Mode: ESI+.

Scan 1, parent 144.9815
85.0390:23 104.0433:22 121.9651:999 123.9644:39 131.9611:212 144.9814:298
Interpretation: Likely inorganic or metal-containing ion. Elutes at 10.3 min.

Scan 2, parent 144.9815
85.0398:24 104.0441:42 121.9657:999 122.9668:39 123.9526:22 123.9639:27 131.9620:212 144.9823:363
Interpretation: Likely inorganic or metal-containing ion. Elutes at 10.3 min.

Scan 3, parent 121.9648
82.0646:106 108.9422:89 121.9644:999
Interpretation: Likely inorganic or metal-containing ion. This scan alone may not settle the call. Elutes at 10.3 min.

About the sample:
Acquired on: maXis
Study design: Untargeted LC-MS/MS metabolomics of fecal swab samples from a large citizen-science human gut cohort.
Run type: blank
Study: AmericanGut3K dataset
